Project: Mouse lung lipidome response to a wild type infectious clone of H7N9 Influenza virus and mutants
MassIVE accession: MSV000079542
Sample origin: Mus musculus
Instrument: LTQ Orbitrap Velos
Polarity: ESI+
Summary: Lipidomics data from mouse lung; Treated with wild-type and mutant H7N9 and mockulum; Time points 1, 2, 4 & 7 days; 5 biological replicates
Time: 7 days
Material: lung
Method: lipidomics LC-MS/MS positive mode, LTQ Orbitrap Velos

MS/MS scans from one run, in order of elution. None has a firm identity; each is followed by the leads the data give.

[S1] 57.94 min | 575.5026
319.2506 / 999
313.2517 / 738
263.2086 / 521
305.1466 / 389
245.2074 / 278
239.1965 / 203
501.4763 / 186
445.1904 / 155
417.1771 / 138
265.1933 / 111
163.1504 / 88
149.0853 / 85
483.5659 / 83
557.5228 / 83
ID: Ion formula C37H67O4+; adduct and structure open. This scan alone may not settle the call. Much of the strong signal is not assigned to this ion.

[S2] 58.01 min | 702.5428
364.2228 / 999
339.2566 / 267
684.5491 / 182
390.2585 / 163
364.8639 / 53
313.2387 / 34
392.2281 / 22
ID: Ion formula C39H77NO7P+; adduct and structure open. This scan alone may not settle the call.

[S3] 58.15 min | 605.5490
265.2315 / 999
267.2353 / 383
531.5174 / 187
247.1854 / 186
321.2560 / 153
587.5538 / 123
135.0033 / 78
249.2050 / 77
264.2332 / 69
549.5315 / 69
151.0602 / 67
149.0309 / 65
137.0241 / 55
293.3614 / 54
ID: Ion formula probably C39H73O4+. This scan alone may not settle the call.

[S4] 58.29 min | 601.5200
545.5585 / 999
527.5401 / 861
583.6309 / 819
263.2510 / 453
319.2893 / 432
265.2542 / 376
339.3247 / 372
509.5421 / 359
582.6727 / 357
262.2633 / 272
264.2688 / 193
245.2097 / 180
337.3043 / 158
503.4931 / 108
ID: Ion formula probably C39H69O4+. This scan alone may not settle the call. Much of the strong signal is not assigned to this ion.

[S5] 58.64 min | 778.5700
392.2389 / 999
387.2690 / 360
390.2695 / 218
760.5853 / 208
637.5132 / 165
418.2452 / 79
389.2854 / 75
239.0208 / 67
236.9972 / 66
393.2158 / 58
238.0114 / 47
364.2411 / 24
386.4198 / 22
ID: Ion formula probably C45H81NO7P+. This scan alone may not settle the call.
Peak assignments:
- 238.0114 C6H9NO7P+
- 387.2690 C28H35O+
- 389.2854 C28H37O+
- 392.2389 C29H30N+

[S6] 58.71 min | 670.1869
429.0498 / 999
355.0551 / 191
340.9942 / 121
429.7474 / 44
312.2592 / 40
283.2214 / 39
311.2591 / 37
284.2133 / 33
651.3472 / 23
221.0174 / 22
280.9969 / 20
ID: Reads as siloxane background ion. This scan alone may not settle the call.

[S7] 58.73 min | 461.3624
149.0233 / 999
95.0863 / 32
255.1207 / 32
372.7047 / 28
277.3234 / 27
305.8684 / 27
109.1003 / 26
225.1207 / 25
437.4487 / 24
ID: Ion formula probably C29H49O4+.
Possible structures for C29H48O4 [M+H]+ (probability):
- 1-O-decyl 2-O-undecyl benzene-1,2-dicarboxylate, CCCCCCCCCCCOC(=O)c1ccccc1C(=O)OCCCCCCCCCC, p=16%
- 1-O-decyl 2-O-(9-methyldecyl) benzene-1,2-dicarboxylate, CCCCCCCCCCOC(=O)c1ccccc1C(=O)OCCCCCCCCC(C)C, p=7%
- 1-O-hexadecyl 2-O-(3-methylbutyl) benzene-1,2-dicarboxylate, CCCCCCCCCCCCCCCCOC(=O)c1ccccc1C(=O)OCCC(C)C, p=5%
- CCCCCCCCCCCCCCOC(=O)c1ccccc1C(=O)OC(C)CCC(C)C, p=5%
- 2-O-(8-methylnonyl) 1-O-undecyl benzene-1,2-dicarboxylate, CCCCCCCCCCCOC(=O)c1ccccc1C(=O)OCCCCCCCC(C)C, p=4%
- something else, p=63%
Peak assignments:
- 149.0233 C8H5O3+

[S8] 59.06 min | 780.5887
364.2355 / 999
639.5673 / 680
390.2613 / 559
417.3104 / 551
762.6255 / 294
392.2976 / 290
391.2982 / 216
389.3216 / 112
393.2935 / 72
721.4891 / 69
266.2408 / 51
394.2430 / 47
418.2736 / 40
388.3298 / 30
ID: Ion formula probably C45H83NO7P+.

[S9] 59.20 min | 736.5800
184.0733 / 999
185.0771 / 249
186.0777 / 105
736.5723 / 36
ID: A weak lead: PC O-32:0;O, C40H82NO8P, [M+H]+.
Peak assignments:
- 184.0733 C5H15NO4P+

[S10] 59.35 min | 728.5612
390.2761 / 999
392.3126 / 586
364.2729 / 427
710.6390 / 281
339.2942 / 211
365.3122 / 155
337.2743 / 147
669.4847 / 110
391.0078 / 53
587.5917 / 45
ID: Ion formula probably C41H79NO7P+. Likely class: Glycerophospholipids. This scan alone may not settle the call.
Peak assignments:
- 337.2743 C21H37O3+
- 390.2761 C20H41NO4P+
- 669.4847 C38H70O7P+

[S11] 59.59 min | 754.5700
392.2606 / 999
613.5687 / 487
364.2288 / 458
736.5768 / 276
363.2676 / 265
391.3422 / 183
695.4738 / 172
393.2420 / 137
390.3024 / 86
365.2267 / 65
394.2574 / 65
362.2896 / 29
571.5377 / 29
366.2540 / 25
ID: Ion formula probably C43H81NO7P+. This scan alone may not settle the call.

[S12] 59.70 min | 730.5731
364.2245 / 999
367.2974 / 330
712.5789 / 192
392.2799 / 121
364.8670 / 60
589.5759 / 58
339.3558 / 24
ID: Ion formula probably C41H81NO7P+. This scan alone may not settle the call.
Peak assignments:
- 364.2245 C17H35NO5P+
- 367.2974 C19H44O4P+
- 392.2799 C23H38NO4+

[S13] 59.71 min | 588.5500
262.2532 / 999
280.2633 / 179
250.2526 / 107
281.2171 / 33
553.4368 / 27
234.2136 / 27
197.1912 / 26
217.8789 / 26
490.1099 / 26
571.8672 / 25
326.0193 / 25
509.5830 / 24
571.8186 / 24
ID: Ion formula probably C35H72NO5+. What was isolated is the M+2 isotope of that ion.

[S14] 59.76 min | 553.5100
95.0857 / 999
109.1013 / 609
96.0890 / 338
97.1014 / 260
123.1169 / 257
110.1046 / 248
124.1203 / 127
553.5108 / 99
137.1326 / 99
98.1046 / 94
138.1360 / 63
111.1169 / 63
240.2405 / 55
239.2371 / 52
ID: By mass alone: 137.1326 C10H17+, 123.1169 C9H15+, 111.1169 C8H15+, 109.1013 C8H13+, 97.1014 C7H13+, 95.0857 C7H11+.

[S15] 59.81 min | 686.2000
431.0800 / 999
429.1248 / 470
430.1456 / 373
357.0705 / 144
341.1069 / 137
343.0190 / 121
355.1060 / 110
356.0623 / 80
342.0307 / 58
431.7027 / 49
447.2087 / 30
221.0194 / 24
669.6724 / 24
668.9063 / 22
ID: Reads as siloxane background ion. This scan alone may not settle the call.

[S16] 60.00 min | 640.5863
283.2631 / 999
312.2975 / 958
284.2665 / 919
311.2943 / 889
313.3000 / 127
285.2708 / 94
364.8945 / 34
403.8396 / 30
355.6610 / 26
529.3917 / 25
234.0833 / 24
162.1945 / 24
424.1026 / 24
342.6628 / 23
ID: Ion formula probably C39H78NO5+.

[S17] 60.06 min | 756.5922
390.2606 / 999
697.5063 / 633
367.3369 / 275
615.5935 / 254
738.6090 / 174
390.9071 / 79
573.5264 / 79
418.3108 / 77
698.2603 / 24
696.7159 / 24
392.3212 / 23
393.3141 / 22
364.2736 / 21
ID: Ion formula C43H83NO7P+; adduct and structure open. This scan alone may not settle the call.

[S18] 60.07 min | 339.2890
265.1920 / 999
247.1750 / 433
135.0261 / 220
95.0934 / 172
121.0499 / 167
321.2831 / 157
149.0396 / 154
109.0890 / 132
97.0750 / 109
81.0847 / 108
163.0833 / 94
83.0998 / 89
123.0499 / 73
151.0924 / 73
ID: Ion formula C21H39O3+; adduct and structure open. This scan alone may not settle the call. Much of the strong signal is not assigned to this ion.

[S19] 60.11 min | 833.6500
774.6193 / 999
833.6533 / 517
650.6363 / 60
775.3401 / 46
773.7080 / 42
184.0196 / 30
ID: Likely formula C47H91N2O6P ([M+Na]+, ion C47H91N2NaO6P+). This scan alone may not settle the call.
Peak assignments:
- 774.6193 C47H85NO5P+
- 833.6533 C47H91N2NaO6P+ (precursor)

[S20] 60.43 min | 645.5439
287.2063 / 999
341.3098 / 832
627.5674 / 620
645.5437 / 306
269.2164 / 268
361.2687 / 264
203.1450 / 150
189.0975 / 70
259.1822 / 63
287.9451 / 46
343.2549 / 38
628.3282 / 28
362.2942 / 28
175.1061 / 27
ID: Ion formula probably C41H73O5+. Much of the strong signal is not assigned to this ion.

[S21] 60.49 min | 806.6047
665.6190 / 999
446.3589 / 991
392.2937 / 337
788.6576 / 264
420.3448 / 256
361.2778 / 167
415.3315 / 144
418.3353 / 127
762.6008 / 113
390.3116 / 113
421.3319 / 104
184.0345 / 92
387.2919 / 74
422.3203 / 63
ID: Ion formula probably C47H85NO7P+.

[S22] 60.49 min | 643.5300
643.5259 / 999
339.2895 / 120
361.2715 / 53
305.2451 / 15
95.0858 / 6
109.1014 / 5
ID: Likely formula C39H72O5 ([M+Na]+, ion C39H72NaO5+). Likely class: Glycerolipids.
Peak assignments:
- 95.0858 C7H11+
- 109.1014 C8H13+
- 305.2451 C18H34NaO2+
- 339.2895 C21H39O3+
- 361.2715 C21H38NaO3+
- 643.5259 C39H72NaO5+ (precursor)

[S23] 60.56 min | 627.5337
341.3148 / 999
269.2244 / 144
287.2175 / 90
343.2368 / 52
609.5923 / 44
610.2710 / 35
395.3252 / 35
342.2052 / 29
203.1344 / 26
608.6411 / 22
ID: Ion formula probably C41H71O4+. This scan alone may not settle the call. Much of the strong signal is not assigned to this ion.

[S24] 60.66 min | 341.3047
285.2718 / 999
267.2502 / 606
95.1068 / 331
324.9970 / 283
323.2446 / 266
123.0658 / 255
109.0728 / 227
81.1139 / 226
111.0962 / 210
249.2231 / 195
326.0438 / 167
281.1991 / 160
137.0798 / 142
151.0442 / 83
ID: Ion formula probably C21H41O3+. This scan alone may not settle the call. Much of the strong signal is not assigned to this ion.

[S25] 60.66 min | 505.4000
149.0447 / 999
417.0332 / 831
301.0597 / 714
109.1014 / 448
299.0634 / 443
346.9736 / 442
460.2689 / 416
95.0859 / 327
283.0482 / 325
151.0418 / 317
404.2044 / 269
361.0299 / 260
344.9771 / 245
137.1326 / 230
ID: By mass alone: 137.1326 C10H17+, 109.1014 C8H13+, 95.0859 C7H11+.

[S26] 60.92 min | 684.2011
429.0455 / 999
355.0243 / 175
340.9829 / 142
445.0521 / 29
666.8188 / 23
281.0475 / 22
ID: Reads as siloxane background ion. This scan alone may not settle the call.

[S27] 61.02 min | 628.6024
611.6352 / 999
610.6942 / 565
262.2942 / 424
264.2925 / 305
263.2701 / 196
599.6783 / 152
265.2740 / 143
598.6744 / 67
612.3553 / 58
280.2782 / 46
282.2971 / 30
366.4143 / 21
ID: Ion formula C42H78NO2+; adduct and structure open. This scan alone may not settle the call. Much of the strong signal is not assigned to this ion.

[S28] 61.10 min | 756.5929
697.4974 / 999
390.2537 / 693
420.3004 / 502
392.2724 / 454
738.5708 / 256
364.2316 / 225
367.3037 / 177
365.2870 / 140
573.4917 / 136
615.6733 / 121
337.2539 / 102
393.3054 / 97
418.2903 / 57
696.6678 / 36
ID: Ion formula probably C43H83NO7P+. This scan alone may not settle the call.
Peak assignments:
- 337.2539 C24H33O+
- 573.4917 C40H63NO+•

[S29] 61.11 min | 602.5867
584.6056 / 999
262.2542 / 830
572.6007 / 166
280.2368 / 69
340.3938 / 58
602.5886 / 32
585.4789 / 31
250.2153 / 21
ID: Ion formula probably C40H76NO2+. Much of the strong signal is not assigned to this ion.
